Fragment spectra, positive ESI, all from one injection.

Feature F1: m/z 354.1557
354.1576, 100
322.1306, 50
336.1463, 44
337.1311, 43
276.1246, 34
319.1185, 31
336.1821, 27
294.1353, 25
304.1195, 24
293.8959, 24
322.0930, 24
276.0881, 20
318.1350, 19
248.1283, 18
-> Composition C17H24NO7+; not identified further. tR 4.2 min.

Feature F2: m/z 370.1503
338.1257, 100
370.1516, 93 <C17H24NO8+ (precursor)>
335.1134, 90 <C17H19O7+ loss of H2O + NH3>
352.1410, 84 <C17H22NO7+ loss of H2O>
353.1218, 84
292.1194, 70 <C15H18NO5+ loss of C2H6O3>
320.1143, 69 <C16H18NO6+ loss of CH6O2>
335.1504, 66
352.1768, 56
307.1192, 52 <C16H19O6+ loss of CH5NO2>
278.1033, 50 <C14H16NO5+ loss of C3H8O3>
274.1094, 47
310.1309, 45
353.1687, 44
-> Best ion formula, uncertain: C17H24NO8+. tR 4.1 min.

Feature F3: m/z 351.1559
351.1560, 100 <C17H23N2O6+ (precursor)>
319.1295, 30 <C16H19N2O5+ loss of CH4O>
333.1439, 19 <C17H21N2O5+ loss of H2O>
291.1344, 13 <C15H19N2O4+ loss of C2H4O2>
301.1185, 8 <C16H17N2O4+ loss of CH6O2>
273.1223, 7
319.1663, 7
305.1482, 6
277.1179, 6 <C14H17N2O4+ loss of C3H6O2>
333.1831, 6
259.1074, 5 <C14H15N2O3+ loss of C3H8O3>
287.1314, 5
334.1277, 5
319.0920, 4
-> Composition C17H23N2O6+; not identified further. A better scan would help confirm this. tR 4.0 min.
Chance of each structure for C17H22N2O6 [M+H]+: COCCNC(=O)c1c(-c2ccc(OC)c(OC)c2)noc1C(C)O (0.11); COC(=O)C1=C(Nc2cc(OC)c(OC)cc2C)C(=O)N(CCO)C1 (0.06); NC1C2C(CC(=O)O)OCC=C3CN4CCC1(C(=O)C(=O)O)C4CC32 (0.06); other (0.77)

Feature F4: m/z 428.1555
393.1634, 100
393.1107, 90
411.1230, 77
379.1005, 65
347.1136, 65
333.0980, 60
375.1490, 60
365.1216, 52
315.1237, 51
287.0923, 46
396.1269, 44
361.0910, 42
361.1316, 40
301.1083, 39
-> Composition C19H26NO10+; not identified further. tR 4.1 min.

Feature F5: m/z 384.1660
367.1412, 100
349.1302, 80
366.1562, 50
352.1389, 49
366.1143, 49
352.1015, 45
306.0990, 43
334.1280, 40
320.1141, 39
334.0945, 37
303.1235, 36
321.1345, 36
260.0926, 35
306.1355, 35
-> Neutral losses: H2O to 366.1562, CH4O to 352.1389, H2O + NH3 to 349.1302. Tentative formulas, best first: C19H30NO3S2+ 0.14. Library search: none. tR 4.0 min.

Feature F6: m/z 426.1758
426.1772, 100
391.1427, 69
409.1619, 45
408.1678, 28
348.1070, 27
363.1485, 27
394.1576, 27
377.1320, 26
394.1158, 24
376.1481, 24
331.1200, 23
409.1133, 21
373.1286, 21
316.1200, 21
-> Best ion formula, uncertain: C20H28NO9+. This ion alone may not settle the call. tR 4.0 min.

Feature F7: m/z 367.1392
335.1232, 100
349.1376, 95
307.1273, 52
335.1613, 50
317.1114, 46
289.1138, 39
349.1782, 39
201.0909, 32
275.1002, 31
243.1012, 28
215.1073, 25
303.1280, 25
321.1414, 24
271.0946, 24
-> Composition C18H23O8+; not identified further. A better scan would help confirm this. tR 4.3 min.

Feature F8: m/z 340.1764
340.1776, 100 <C17H26NO6+ (precursor)>
308.1145, 25
194.1180, 21 <C11H16NO2+>
322.1307, 21
262.1086, 16 <C14H16NO4+ loss of C3H10O2>
280.1189, 14 <C14H18NO5+ loss of C3H8O>
322.1664, 13 <C17H24NO5+ loss of H2O>
234.1128, 13 <C13H16NO3+>
178.1227, 12 <C11H16NO+>
248.0911, 10
138.0917, 10
323.1169, 10
280.1568, 10
323.1548, 9
-> Best ion formula, uncertain: C17H26NO6+. A better scan would help confirm this. tR 4.0 min.

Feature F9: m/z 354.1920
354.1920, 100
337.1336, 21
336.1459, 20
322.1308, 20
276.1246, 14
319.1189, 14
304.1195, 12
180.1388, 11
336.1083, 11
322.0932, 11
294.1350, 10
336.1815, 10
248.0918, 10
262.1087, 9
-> Likely metal adduct ion. tR 4.1 min.

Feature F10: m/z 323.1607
323.1608, 100 <C16H23N2O5+ (precursor)>
176.0921, 83 <C7H14NO4+>
120.0810, 76 <C8H10N+>
291.1348, 34 <C15H19N2O4+ loss of CH4O>
144.0659, 31 <C6H10NO3+>
116.0708, 21 <C5H10NO2+>
263.1392, 20 <C14H19N2O3+ loss of C2H4O2>
305.1471, 18
291.0983, 14
84.0447, 11 <C4H6NO+>
217.0847, 9
158.0819, 9 <C7H12NO3+>
306.1350, 9 <C16H20NO5+ loss of NH3>
189.0907, 8 <C12H13O2+>
-> Tentatively COC(=O)CCC(NC(=O)C(N)Cc1ccccc1)C(=O)OC or a related isomer (C16H22N2O5, [M+H]+). tR 4.3 min.
Chance of each structure for C16H22N2O5 [M+H]+: COC(=O)CCC(NC(=O)C(N)Cc1ccccc1)C(=O)OC (0.69); other (0.31)

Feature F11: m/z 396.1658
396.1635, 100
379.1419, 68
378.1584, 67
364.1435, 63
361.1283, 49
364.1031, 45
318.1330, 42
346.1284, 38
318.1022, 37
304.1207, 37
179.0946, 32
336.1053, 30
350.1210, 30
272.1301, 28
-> Composition C19H26NO8+; not identified further. A better scan would help confirm this. tR 4.3 min.

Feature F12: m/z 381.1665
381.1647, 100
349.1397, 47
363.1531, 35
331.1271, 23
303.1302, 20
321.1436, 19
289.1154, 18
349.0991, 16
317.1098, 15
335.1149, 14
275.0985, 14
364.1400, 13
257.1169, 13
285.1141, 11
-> Composition C18H25N2O7+; not identified further. A better scan would help confirm this. tR 4.2 min.

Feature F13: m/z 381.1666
381.1657, 100 <C18H25N2O7+ (precursor)>
349.1401, 40 <C17H21N2O6+ loss of CH4O>
363.1541, 28
321.1439, 16 <C16H21N2O5+ loss of C2H4O2>
303.1331, 14
289.1166, 14 <C12H19NO7+•>
349.1004, 14
331.1283, 14 <C17H19N2O5+ loss of CH6O2>
363.1124, 12
317.1072, 11
321.1051, 10
364.1397, 10 <C18H22NO7+ loss of NH3>
307.1289, 9 <C15H19N2O5+ loss of C3H6O2>
285.1140, 9
-> C18H25N2O7+; most likely C18H24N2O7 as [M+H]+. No structure assigned. A better scan would help confirm this. tR 4.0 min.

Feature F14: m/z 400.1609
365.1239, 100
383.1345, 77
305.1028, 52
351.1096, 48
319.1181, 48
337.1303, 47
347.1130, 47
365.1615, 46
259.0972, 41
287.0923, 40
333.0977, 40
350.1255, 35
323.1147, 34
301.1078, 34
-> Neutral losses: NH3 to 383.1345, H2O + NH3 to 365.1239. Tentative formulas, best first: C19H30NO4S2+ 0.41. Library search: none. tR 4.0 min.

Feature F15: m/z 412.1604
395.1341, 100 <C19H23O9+ loss of NH3>
377.1207, 80
380.1348, 68 <C18H22NO8+ loss of CH4O>
394.1477, 61
412.1545, 48
362.1233, 47 <C18H20NO7+ loss of CH6O2>
377.1618, 46
334.1304, 46 <C17H20NO6+ loss of C2H6O3>
363.1084, 45 <C18H19O8+ loss of CH7NO>
349.1288, 45 <C18H21O7+ loss of CH5NO2>
331.1182, 38 <C18H19O6+ loss of CH7NO3>
359.1110, 34
345.0977, 33 <C18H17O7+ loss of CH9NO2>
271.0969, 33 <C16H15O4+>
-> Best ion formula, uncertain: C19H26NO9+. tR 4.1 min.

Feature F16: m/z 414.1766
379.1403, 100 <C19H23O8+ loss of H2O + NH3>
397.1544, 69
301.1078, 54 <C17H17O5+>
319.1189, 54 <C17H19O6+ loss of C2H9NO3>
361.1289, 52 <C19H21O7+ loss of 2 H2O + NH3>
333.1344, 46 <C18H21O6+ loss of CH7NO3>
273.1127, 46 <C16H17O4+>
365.1259, 40
347.1138, 40 <C18H19O7+ loss of CH9NO2>
379.1008, 34
259.0975, 34
336.1105, 34
351.1454, 33 <C18H23O7+ loss of CH5NO2>
337.1301, 29
-> Best ion formula, uncertain: C19H28NO9+. tR 4.3 min.

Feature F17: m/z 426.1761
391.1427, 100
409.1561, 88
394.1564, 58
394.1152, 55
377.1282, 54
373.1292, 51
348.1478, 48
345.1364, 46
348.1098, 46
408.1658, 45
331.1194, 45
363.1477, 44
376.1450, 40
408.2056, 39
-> Best ion formula, uncertain: C20H28NO9+. This ion alone may not settle the call. tR 4.2 min.

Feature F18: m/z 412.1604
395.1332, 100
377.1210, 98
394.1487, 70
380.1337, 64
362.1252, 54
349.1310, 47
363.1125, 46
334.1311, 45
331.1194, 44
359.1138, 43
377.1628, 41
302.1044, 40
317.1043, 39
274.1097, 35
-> Composition C19H26NO9+; not identified further. This ion alone may not settle the call. tR 4.2 min.

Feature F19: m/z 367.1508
367.1482, 100 <C17H23N2O7+ (precursor)>
335.1241, 57 <C16H19N2O6+ loss of CH4O>
349.1378, 36
307.1288, 28 <C15H19N2O5+ loss of C2H4O2>
349.1779, 24
335.1616, 22
289.1150, 21 <C12H19NO7+•>
317.1115, 19
275.1012, 16 <C11H17NO7+•>
243.1010, 14 <C15H15O3+>
321.1397, 13
201.0911, 12 <C13H13O2+>
271.0985, 12
303.1277, 12
-> C17H23N2O7+; most likely C17H22N2O7 as [M+H]+. No structure assigned. A better scan would help confirm this. tR 4.0 min.

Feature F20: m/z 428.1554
393.1128, 100
411.1247, 90
379.1020, 62 <C18H19O9+ loss of CH7NO>
347.1134, 61 <C18H19O7+ loss of CH7NO3>
393.1570, 61
365.1235, 59 <C18H21O8+ loss of CH5NO2>
333.0987, 54 <C17H17O7+ loss of C2H9NO3>
375.1499, 47
361.0925, 45 <C18H17O8+ loss of CH9NO2>
375.1023, 43
287.0920, 42 <C16H15O5+>
396.1264, 41
410.1902, 39
319.1183, 37 <C17H19O6+>
-> Composition C19H26NO10+; not identified further. tR 4.0 min.

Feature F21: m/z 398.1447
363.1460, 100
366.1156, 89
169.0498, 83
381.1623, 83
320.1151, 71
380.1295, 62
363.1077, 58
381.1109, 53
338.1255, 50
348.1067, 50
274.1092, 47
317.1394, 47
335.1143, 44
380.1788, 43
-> Best ion formula, uncertain: C18H24NO9+. tR 4.2 min.

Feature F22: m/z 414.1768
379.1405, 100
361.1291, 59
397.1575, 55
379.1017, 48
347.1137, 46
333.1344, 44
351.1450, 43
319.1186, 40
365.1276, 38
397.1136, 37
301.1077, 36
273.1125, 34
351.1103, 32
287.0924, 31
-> Neutral losses: H2O + NH3 to 379.1405. No confident formula. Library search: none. tR 4.0 min.

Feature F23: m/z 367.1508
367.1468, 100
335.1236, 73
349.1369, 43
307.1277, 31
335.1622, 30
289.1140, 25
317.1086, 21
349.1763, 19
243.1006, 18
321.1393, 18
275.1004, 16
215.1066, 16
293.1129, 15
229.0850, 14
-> Best ion formula, uncertain: C17H23N2O7+. A better scan would help confirm this. tR 4.2 min.

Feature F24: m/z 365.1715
365.1719, 100 <C18H25N2O6+ (precursor)>
333.1455, 23 <C17H21N2O5+ loss of CH4O>
347.1597, 17 <C18H23N2O5+ loss of H2O>
333.1078, 14
305.1498, 9 <C16H21N2O4+ loss of C2H4O2>
347.1196, 8
305.1117, 8
287.0988, 6
291.1344, 6 <C15H19N2O4+ loss of C3H6O2>
259.0992, 6
273.1194, 5
319.1229, 5
213.0910, 5 <C14H13O2+>
287.1334, 5
-> C18H25N2O6+; most likely C18H24N2O6 as [M+H]+. No structure assigned. A better scan would help confirm this. tR 4.2 min.

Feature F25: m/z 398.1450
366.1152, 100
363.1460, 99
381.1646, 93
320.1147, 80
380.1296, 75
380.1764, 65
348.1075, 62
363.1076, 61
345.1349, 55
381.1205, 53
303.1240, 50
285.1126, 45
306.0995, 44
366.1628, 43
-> Best ion formula, uncertain: C18H24NO9+. A better scan would help confirm this. tR 4.1 min.

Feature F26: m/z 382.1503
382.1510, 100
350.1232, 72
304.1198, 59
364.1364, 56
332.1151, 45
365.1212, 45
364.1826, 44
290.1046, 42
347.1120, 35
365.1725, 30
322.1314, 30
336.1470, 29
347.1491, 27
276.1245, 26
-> Composition C18H24NO8+; not identified further. A better scan would help confirm this. tR 4.2 min.

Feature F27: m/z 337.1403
337.1389, 100 <C16H21N2O6+ (precursor)>
305.1140, 32 <C15H17N2O5+ loss of CH4O>
319.1262, 21
277.1186, 21 <C14H17N2O4+ loss of C2H4O2>
319.1650, 20
305.1508, 20
291.1345, 17 <C15H19N2O4+ loss of CH2O2>
124.0760, 12 <C7H10NO+>
259.1069, 9
232.0972, 9 <C13H14NO3+>
249.1260, 7
277.1552, 7
213.0898, 7
231.1030, 7
-> Best ion formula, uncertain: C16H21N2O6+. tR 4.0 min.

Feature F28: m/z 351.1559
351.1552, 100 <C17H23N2O6+ (precursor)>
319.1294, 38 <C16H19N2O5+ loss of CH4O>
333.1424, 18
291.1340, 17 <C15H19N2O4+ loss of C2H4O2>
301.1172, 10
333.1820, 9
305.1460, 9
277.1177, 8 <C14H17N2O4+ loss of C3H6O2>
273.1197, 8
334.1302, 7 <C17H20NO6+ loss of NH3>
319.1664, 6
259.1059, 6 <C11H17NO6+•>
185.0959, 5 <C13H13O+>
319.0916, 5
-> Best ion formula, uncertain: C17H23N2O6+. tR 4.2 min.

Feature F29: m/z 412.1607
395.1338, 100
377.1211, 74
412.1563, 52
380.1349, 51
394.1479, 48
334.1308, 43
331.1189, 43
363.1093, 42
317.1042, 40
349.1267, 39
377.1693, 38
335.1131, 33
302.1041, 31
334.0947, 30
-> Best ion formula, uncertain: C19H26NO9+. This ion alone may not settle the call. tR 4.0 min.

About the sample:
Source given for the study: environmental samples
Instrument: Q Exactive
Study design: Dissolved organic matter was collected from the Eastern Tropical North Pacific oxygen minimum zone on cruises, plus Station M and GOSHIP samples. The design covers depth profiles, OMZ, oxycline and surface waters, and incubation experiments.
Extract: solid phase extraction (PPL), methanol
Setting: Station M
Material: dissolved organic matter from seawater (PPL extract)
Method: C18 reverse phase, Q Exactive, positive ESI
Study: Lab ETNP 2017 and 2018
Keywords: DOM, marine metabolomes
MassIVE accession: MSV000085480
